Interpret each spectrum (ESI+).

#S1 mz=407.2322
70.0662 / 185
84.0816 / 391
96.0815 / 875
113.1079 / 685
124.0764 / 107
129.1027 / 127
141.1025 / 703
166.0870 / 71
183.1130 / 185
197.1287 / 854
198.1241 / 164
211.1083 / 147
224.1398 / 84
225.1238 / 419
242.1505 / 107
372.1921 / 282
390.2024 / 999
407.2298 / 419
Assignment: By mass alone: 113.1079 C6H13N2+, 96.0815 C6H10N+, 84.0816 C5H10N+, 70.0662 C4H8N+. tR 286 s.

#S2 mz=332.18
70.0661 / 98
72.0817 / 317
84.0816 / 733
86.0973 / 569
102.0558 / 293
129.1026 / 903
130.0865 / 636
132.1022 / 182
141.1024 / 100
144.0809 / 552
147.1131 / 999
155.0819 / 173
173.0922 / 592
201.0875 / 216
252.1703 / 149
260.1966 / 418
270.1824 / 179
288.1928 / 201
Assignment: By mass alone: 102.0558 C4H8NO2+, 86.0973 C5H12N+, 84.0816 C5H10N+, 72.0817 C4H10N+, 70.0661 C4H8N+. tR 288 s.

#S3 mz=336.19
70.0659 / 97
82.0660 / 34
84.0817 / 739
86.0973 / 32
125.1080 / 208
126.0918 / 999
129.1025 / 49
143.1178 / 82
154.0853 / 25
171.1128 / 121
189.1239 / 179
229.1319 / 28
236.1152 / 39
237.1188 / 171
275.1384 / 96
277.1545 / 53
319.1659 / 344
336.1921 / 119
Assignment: By mass alone: 84.0817 C5H10N+, 70.0659 C4H8N+. tR 288 s.

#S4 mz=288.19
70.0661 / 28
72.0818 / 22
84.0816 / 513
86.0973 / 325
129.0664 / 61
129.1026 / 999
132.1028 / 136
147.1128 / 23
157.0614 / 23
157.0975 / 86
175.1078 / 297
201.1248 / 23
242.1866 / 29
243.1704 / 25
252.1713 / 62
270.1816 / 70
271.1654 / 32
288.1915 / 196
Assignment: By mass alone: 86.0973 C5H12N+, 84.0816 C5H10N+. tR 288 s.

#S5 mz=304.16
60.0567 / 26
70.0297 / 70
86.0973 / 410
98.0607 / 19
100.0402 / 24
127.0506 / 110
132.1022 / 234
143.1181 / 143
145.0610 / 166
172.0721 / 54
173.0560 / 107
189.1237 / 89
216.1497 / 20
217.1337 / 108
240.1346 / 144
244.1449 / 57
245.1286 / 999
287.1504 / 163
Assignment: By mass alone: 86.0973 C5H12N+, 70.0297 C3H4NO+. tR 290 s.

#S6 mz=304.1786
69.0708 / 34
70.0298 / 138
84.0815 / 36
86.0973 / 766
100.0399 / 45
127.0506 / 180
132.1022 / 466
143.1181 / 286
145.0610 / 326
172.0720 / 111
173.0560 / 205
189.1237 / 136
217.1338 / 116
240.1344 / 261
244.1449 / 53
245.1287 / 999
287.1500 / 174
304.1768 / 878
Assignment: By mass alone: 86.0973 C5H12N+, 70.0298 C3H4NO+. tR 292 s.

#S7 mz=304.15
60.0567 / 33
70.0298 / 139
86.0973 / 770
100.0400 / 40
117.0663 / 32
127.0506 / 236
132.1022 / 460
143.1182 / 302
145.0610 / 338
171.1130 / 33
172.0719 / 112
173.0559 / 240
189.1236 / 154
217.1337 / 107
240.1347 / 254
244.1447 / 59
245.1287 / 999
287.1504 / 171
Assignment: By mass alone: 86.0973 C5H12N+, 70.0298 C3H4NO+. tR 292 s.

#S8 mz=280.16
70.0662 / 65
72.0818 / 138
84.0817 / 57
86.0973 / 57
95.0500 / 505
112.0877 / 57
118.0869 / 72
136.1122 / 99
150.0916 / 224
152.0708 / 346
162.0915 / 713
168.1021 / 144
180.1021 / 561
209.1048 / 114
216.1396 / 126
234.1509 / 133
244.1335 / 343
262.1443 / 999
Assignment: By mass alone: 118.0869 C5H12NO2+, 86.0973 C5H12N+, 84.0817 C5H10N+, 72.0818 C4H10N+, 70.0662 C4H8N+. tR 292 s.

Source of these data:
Sample origin: Streptomyces coelicolor
MS platform: Diones UltiMate 3000
Preparation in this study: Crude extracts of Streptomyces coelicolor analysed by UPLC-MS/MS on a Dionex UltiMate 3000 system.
Project: Streptomyces data August 2019
